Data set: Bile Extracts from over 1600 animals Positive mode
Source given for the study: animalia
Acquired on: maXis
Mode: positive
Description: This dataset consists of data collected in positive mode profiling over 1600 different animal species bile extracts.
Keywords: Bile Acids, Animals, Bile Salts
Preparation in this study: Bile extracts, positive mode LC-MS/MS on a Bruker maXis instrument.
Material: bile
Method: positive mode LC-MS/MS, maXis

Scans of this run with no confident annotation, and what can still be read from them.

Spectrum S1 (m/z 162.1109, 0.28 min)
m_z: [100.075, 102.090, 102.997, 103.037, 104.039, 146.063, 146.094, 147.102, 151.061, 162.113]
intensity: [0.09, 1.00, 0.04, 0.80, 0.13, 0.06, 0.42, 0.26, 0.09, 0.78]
Neutral losses: C3H9N to 103.037, C2H4O2 to 102.090. Tentative composition C7H16NO3+. This scan alone may not settle the call. (p = 0.86)

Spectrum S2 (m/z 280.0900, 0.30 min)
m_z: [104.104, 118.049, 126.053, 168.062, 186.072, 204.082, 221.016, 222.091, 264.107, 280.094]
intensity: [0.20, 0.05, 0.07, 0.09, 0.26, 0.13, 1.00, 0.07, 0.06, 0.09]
Neutral losses: C3H9N to 221.016. Assigned ions: 221.016 C5H11NaO6P+, 118.049 C4H8NO3+. Tentatively Glycero-3-phosphocholine, C[N+](C)(C)CCOP(=O)([O-])OCC(O)CO (C8H20NO6P, [M+Na]+). Class: Glycerophospholipids. (p = 0.58).
Possible structures for C8H20NO6P [M+Na]+ (probability): Glycero-3-phosphocholine, C[N+](C)(C)CCOP(=O)([O-])OCC(O)CO (58%); beta-glycerylphosphocholine, C[N+](C)(C)CCOP(=O)([O-])OC(CO)CO (11%); not listed (31%)

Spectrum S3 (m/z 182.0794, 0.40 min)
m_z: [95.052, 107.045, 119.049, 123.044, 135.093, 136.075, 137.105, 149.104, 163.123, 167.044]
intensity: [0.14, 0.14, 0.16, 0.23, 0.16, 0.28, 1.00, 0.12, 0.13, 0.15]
Neutral losses: CH2O2 to 136.075. Fragments: 136.075 C8H10NO+, 123.044 C7H7O2+, 119.049 C8H7O+. Tentative composition C9H12NO3+.

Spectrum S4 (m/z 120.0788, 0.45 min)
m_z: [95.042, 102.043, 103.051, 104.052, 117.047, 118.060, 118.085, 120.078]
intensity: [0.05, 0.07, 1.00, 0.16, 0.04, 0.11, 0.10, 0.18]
Neutral losses: NH3 to 103.051. Formula: undetermined. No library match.

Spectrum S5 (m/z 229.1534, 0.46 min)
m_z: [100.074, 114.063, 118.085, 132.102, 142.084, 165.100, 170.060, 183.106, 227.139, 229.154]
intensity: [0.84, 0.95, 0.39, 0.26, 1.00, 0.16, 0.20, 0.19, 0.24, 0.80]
Tentative composition C11H21N2O3+. This scan alone may not settle the call.

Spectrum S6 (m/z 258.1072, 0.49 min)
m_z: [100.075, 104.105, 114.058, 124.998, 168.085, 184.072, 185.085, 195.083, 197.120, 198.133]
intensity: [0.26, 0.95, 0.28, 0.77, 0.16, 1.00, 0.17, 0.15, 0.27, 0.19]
Tentative composition C8H21NO6P+. (p = 0.58)

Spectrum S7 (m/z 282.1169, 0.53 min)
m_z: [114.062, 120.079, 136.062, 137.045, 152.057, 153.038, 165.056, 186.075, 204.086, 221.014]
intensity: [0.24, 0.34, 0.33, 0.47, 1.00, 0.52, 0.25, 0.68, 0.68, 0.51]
Tentatively 1-Methyladenosine, Cn1cnc2c(ncn2C2OC(CO)C(O)C2O)c1=N or a related isomer (C11H15N5O4, [M+H]+). This scan alone may not settle the call. (p = 0.52).
Possible structures for C11H15N5O4 [M+H]+ (probability): 1-Methyladenosine, Cn1cnc2c(ncn2C2OC(CO)C(O)C2O)c1=N (24%); N6-Methyladenosine, CNc1ncnc2c1ncn2C1OC(CO)C(O)C1O (7%); not listed (69%)

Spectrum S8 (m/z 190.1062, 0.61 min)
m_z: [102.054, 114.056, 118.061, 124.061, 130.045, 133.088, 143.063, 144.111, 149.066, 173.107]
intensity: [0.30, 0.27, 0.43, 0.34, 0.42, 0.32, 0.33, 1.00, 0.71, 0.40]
Main product ions: 124.061 C3H10NO4+, 114.056 C5H8NO2+, 102.054 C4H8NO2+. Tentative composition C8H16NO4+. Much of the strong signal is not assigned to this ion.

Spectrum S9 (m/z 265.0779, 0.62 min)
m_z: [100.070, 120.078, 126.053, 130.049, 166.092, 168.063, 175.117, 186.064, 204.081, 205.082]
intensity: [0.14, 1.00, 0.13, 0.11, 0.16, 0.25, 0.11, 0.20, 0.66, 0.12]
Tentative composition C10H14N2NaO5+. Another ion of the same compound would help confirm this.

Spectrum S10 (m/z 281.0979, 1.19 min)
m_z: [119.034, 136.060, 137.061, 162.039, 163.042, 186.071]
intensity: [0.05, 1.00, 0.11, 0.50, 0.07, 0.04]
Tentatively 3-hydroxy-2-(7H-purin-6-ylcarbamoylamino)butanoic acid, CC(O)C(NC(=O)Nc1ncnc2nc[nH]c12)C(=O)O (C10H12N6O4, [M+H]+). (p = 0.63).
Possible structures for C10H12N6O4 [M+H]+ (probability): 3-hydroxy-2-(7H-purin-6-ylcarbamoylamino)butanoic acid, CC(O)C(NC(=O)Nc1ncnc2nc[nH]c12)C(=O)O (63%); not listed (37%)

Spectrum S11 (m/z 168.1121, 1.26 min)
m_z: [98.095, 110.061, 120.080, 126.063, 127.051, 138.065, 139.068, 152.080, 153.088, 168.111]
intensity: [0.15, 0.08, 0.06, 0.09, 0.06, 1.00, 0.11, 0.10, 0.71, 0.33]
Ion C8H14N3O+, likely [M+H]+ of C8H13N3O; structure open. This scan alone may not settle the call. (p = 0.82)

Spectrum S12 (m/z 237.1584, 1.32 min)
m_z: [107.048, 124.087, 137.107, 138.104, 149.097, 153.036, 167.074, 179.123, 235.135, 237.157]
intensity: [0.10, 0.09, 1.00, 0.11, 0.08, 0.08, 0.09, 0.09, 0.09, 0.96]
Tentative composition C13H21N2O2+. This scan alone may not settle the call. (p = 0.72)

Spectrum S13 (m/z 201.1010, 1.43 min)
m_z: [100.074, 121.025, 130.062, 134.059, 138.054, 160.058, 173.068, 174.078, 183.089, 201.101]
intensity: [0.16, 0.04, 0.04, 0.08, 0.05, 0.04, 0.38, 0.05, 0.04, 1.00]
Neutral losses: H2O to 183.089. Formula: undetermined. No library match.

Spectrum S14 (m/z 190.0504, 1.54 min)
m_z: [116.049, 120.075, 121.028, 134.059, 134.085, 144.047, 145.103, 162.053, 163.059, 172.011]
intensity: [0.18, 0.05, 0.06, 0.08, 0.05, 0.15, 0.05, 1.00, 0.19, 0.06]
Neutral losses: C2H2O3 to 116.049. Ion C10H8NO3+, likely [M+H]+ of C10H7NO3; structure open. This scan alone may not settle the call. (p = 0.87).
Possible structures for C10H7NO3 [M+H]+ (probability): Kynurenic acid, O=C(O)c1cc(=O)c2ccccc2[nH]1 (23%); 8-hydroxy-2-quinolinecarboxylic acid, O=C(O)c1ccc2cccc(O)c2n1 (6%); not listed (71%)

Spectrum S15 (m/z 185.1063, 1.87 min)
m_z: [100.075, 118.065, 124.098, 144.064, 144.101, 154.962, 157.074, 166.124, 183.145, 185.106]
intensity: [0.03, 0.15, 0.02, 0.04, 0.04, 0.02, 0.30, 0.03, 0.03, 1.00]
Neutral losses: C2H4 to 157.074. Assigned ions: 157.074 C10H9N2+, 118.065 C8H8N+. Ion C12H13N2+, likely [M+H]+ of C12H12N2; structure open. (p = 0.77)

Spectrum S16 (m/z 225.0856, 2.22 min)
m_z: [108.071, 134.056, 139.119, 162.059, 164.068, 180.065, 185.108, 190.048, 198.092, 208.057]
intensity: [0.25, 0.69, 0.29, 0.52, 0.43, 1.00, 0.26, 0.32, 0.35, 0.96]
Neutral losses: H2O + NH3 to 190.048, CH3NO to 180.065. Fragment formulas: 190.048 C10H8NO3+, 180.065 C9H10NO3+. Ion formula C10H13N2O4+; adduct and structure open. Much of the strong signal is not assigned to this ion.

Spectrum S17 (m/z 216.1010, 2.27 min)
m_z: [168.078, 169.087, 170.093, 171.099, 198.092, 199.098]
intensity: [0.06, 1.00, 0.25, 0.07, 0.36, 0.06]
Ion C13H14NO2+, likely [M+H]+ of C13H13NO2; structure open. (p = 0.88)

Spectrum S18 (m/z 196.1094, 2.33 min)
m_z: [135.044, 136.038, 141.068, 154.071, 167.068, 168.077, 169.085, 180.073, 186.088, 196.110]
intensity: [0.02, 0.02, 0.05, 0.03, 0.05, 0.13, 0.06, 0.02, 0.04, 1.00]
Neutral losses: C2H4 to 168.077. Candidate ion formulas, none certain: C7H19NO3P+ 0.37. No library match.

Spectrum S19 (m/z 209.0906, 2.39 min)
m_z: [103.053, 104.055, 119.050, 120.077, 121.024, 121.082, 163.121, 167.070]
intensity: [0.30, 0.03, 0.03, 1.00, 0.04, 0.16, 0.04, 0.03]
Candidate ion formulas, none certain: C10H13N2O3+ 0.49. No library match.

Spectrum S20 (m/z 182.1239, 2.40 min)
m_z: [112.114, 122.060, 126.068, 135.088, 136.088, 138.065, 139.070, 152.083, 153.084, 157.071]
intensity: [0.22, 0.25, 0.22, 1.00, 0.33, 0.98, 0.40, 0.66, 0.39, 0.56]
Formula: undetermined. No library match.

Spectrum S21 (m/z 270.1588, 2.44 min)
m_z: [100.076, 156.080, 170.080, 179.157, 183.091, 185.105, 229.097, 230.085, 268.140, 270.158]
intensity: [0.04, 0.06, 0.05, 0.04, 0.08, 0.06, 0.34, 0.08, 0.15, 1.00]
Small ions: 156.080 C11H10N+, 100.076 C5H10NO+. Formula: undetermined. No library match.

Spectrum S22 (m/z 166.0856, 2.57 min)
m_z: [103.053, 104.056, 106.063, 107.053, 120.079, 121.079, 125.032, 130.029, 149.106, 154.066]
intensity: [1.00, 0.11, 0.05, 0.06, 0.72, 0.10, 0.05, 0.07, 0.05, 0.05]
Neutral losses: CH2O2 to 120.079. Tentative composition C9H12NO2+. This scan alone may not settle the call. (p = 0.69)

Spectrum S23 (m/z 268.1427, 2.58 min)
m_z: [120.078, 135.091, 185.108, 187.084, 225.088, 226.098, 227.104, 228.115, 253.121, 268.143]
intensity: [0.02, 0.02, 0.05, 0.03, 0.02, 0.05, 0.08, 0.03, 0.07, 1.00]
Tentative composition C16H18N3O+. This scan alone may not settle the call.

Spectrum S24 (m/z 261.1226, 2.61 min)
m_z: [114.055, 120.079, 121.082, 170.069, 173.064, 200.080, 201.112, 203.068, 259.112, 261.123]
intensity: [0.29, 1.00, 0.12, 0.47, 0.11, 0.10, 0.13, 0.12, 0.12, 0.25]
Ion C14H17N2O3+, likely [M+H]+ of C14H16N2O3; structure open. (p = 0.89).
Possible structures for C14H16N2O3 [M+H]+ (probability): cyclo(Phe-4-Hyp), O=C1C(Cc2ccccc2)N=C(O)C2CC(O)CN12 (37%); cyclo(-L-Phe-D-6-Hyp), O=C1C(Cc2ccccc2)N=C(O)C2(O)CCCN12 (3%); not listed (60%)

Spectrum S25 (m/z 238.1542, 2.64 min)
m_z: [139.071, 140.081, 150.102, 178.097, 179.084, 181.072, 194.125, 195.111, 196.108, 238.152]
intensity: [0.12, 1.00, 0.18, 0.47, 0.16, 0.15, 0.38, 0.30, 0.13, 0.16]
Neutral losses: C3H6 to 196.108. Tentative composition C12H20N3O2+. (p = 0.52)

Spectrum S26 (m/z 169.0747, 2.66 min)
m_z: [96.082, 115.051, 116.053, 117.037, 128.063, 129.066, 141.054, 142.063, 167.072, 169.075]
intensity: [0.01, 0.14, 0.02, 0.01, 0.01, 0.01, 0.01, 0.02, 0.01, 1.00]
Neutral losses: HCN to 142.063. Ion formula C11H9N2+; adduct and structure open. This scan alone may not settle the call.

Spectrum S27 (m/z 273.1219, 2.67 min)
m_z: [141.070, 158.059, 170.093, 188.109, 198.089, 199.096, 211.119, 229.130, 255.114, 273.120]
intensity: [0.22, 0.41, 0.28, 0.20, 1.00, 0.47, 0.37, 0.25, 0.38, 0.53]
Neutral losses: CO2 to 229.130, C2H5NO2 to 198.089. Tentative composition C15H17N2O3+. This scan alone may not settle the call. (p = 0.71)

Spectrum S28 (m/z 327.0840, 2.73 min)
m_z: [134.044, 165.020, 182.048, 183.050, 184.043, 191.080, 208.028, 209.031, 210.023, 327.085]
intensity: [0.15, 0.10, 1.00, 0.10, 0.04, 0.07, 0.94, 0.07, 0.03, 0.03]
Fragment formulas: 208.028 C7H6N5OS+, 184.043 C8H10NO2S+, 165.020 C5H9O4S+, 134.044 C4H8NO4+. Ion C11H15N6O4S+, likely [M+H]+ of C11H14N6O4S; structure open. (p = 0.75).
Possible structures for C11H14N6O4S [M+H]+ (probability): CSc1nc(NC(=O)NC(C(=O)O)C(C)O)c2[nH]cnc2n1 (50%); not listed (50%)

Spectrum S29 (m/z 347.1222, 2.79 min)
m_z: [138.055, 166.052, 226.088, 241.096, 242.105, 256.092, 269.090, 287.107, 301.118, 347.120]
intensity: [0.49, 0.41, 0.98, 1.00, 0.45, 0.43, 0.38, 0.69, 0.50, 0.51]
Neutral losses: CH2O2 to 301.118. Peaks explained: 301.118 C16H17N2O4+, 269.090 C15H13N2O3+, 241.096 C14H13N2O2+, 138.055 C7H8NO2+. Tentative composition C17H19N2O6+. (p = 0.54)

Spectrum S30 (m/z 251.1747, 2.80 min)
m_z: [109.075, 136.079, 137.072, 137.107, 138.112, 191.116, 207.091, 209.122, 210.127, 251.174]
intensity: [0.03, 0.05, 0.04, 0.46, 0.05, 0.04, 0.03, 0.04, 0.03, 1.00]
Fragments: 191.116 C11H15N2O+, 137.107 C8H13N2+, 109.075 C6H9N2+. Tentative composition C14H23N2O2+. (p = 0.55)
